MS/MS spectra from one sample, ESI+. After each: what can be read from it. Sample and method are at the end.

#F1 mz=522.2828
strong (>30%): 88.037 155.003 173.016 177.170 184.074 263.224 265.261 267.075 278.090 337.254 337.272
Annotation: A weak lead: LPS 18:2, C24H44NO9P, [M+H]+. This spectrum alone may not be enough to confirm it. Estimated probability 0.53. The spectrum may be mixed. It comes off at 238 s.
Annotated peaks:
337.272 C21H37O3+

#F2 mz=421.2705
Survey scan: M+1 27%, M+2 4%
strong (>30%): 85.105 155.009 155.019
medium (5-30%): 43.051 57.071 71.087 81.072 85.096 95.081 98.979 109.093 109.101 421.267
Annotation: Small ions: 71.087 C5H11+, 57.071 C4H9+. It comes off at 243 s.

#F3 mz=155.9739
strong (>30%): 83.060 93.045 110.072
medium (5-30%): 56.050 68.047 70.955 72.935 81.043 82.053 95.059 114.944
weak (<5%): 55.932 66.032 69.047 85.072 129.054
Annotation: No confident match or formula. The spectrum may be mixed. It comes off at 224 s.

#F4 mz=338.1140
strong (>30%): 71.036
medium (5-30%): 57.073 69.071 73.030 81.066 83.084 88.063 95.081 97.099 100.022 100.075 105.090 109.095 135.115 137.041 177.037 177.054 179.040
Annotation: Small ions: 105.090 C5H13O2+, 69.071 C5H9+. The spectrum may be mixed. It comes off at 214 s.

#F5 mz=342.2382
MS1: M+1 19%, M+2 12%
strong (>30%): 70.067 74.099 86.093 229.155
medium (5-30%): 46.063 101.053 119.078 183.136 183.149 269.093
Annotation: Ion formula C17H32N3O4+; adduct and structure open. This scan alone may not settle the call. Much of the strong signal is not assigned to this ion. It comes off at 225 s.

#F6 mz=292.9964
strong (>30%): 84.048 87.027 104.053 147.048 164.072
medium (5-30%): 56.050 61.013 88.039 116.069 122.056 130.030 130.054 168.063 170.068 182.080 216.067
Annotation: Small ions: 88.039 C3H6NO2+, 56.050 C3H6N+. The spectrum may be mixed. It comes off at 245 s.

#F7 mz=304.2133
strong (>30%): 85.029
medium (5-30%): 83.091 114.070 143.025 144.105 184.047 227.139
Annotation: Ion formula C15H30NO5+; adduct and structure open. Class: Fatty Acyls. This scan alone may not settle the call. Estimated probability 0.97. It comes off at 234 s.
Annotated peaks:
85.029 C4H5O2+

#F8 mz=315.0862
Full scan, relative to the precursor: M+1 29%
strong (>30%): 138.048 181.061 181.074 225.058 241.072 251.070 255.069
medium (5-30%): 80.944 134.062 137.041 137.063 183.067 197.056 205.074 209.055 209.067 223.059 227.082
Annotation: Best ion formula, uncertain: C17H15O6+. This scan alone may not settle the call. Much of the strong signal is not assigned to this ion. It comes off at 217 s.

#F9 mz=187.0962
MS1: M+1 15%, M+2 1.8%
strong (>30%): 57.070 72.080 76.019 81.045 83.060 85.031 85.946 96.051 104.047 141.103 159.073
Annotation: Best ion formula, uncertain: C9H15O4+. This spectrum alone may not be enough to confirm it. Much of the strong signal is not assigned to this ion. It comes off at 235 s.

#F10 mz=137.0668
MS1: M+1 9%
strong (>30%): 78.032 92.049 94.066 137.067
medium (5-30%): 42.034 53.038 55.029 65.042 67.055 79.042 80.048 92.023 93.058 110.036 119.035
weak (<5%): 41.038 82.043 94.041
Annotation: Small ions: 55.029 C2H3N2+. It comes off at 226 s.

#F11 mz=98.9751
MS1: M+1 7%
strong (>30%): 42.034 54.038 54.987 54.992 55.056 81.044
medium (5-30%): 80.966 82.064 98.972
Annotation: Mass differences fit H2O to 80.966. It comes off at 226 s.

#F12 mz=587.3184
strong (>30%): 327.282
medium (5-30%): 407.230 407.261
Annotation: Likely the lipid LPI 17:0 (C26H51O12P, [M+H]+). Estimated probability 0.81. The spectrum may be mixed. It comes off at 244 s.
Annotated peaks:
407.261 C20H39O8+

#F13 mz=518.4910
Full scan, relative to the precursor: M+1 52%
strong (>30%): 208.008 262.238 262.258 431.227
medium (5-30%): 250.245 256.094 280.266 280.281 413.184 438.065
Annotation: Best ion formula, uncertain: C34H64NO2+. Much of the strong signal is not assigned to this ion. It comes off at 238 s.

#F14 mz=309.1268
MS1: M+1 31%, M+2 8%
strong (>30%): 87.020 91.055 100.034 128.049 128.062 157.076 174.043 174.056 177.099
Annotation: Tentatively benzylpenilloic acid, CC1(C)SC(CNC(=O)Cc2ccccc2)NC1C(=O)O (C15H20N2O3S, [M+H]+). Estimated probability 0.65. It comes off at 245 s.
Chance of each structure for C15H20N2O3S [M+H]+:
benzylpenilloic acid, CC1(C)SC(CNC(=O)Cc2ccccc2)NC1C(=O)O 0.65
something else 0.35
Annotated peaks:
87.020 C2H3N2O2+
91.055 C7H7+
128.049 C9H6N+
157.076 C10H9N2+
174.056 C10H8NO2+

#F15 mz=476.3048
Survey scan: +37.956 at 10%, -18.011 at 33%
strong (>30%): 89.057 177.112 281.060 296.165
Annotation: Best ion formula, uncertain: C20H46NO11+. It comes off at 227 s.

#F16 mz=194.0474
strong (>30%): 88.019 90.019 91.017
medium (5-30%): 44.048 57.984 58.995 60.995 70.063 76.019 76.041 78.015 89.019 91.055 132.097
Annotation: Best ion formula, uncertain: C6H12NO4S+. Another ion of the same compound would help confirm this. Estimated probability 0.57. It comes off at 234 s.
Annotated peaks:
44.048 C2H6N+
58.995 C2H3S+
90.019 C2H4NO3+

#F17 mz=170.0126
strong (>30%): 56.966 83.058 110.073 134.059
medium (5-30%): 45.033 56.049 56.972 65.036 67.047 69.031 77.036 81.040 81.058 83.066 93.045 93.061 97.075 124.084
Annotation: Small ions: 45.033 C2H5O+. The spectrum may be mixed. It comes off at 230 s.

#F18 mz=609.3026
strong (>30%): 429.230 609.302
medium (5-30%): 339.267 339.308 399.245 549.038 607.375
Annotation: Best ion formula, uncertain: C26H51NaO12P+. Another ion of the same compound would help confirm this. It comes off at 244 s.

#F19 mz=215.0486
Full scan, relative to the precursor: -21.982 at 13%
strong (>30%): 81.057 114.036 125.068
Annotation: Best ion formula, uncertain: C8H11N2O3S+. Estimated probability 0.51. It comes off at 219 s.
Annotated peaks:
114.036 C5H8NS+

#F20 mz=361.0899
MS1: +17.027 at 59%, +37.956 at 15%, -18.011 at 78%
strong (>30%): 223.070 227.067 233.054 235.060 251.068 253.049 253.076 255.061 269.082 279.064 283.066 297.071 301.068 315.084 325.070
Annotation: Best ion formula, uncertain: C18H17O8+. Another ion of the same compound would help confirm this. Estimated probability 0.77. It comes off at 218 s.
Annotated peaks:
235.060 C12H11O5+
251.068 C16H11O3+
253.049 C15H9O4+
269.082 C16H13O4+ (C2H4O4 lost)
279.064 C17H11O4+ (CH6O4 lost)
301.068 C16H13O6+ (C2H4O2 lost)
315.084 C17H15O6+ (CH2O2 lost)
325.070 C18H13O6+ (2 H2O lost)

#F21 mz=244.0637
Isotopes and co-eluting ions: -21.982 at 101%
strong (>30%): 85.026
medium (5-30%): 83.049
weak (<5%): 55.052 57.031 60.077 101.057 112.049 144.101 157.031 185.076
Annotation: Tentatively N-Acetyl-S- (3-hydroxypropyl)-cysteine, CC(=O)NC(CSCCCO)C(=O)O (C8H15NO4S, [M+Na]+). Class: Carboxylic acids and derivatives. Another ion of the same compound would help confirm this. Estimated probability 0.64. It comes off at 243 s.
Annotated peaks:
83.049 C5H7O+
85.026 C2H6NaO2+
144.101 C7H14NO2+ (CHNaO2S lost)

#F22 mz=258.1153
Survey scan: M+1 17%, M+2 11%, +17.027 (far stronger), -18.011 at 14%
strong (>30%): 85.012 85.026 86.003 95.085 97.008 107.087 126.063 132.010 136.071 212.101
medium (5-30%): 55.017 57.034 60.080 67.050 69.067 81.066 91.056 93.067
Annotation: Ion formula C12H20NO3S+; adduct and structure open. Another ion of the same compound would help confirm this. Much of the strong signal is not assigned to this ion. It comes off at 220 s.

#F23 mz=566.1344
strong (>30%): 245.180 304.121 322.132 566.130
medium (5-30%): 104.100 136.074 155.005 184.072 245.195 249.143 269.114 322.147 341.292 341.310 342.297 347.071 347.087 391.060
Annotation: Best ion formula, uncertain: C26H29KN3O7S+. Another ion of the same compound would help confirm this. Estimated probability 0.73. The spectrum may be mixed. It comes off at 243 s.
Annotated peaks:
155.005 C4H8KN2S+
322.147 C17H24NO3S+
566.130 C26H29KN3O7S+ (precursor)

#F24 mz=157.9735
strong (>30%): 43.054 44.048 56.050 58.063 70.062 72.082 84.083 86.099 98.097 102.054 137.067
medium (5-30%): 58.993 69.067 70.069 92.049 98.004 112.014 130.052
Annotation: Unknown. The spectrum may be mixed. It comes off at 227 s.

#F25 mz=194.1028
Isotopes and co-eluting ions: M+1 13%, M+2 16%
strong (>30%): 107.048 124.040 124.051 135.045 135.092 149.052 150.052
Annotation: Best ion formula, uncertain: C8H12N5O+. This spectrum alone may not be enough to confirm it. It comes off at 242 s.

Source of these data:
Sample origin: Homo sapiens
Acquired on: ABI Sciex 6600 TripleTOF
Sample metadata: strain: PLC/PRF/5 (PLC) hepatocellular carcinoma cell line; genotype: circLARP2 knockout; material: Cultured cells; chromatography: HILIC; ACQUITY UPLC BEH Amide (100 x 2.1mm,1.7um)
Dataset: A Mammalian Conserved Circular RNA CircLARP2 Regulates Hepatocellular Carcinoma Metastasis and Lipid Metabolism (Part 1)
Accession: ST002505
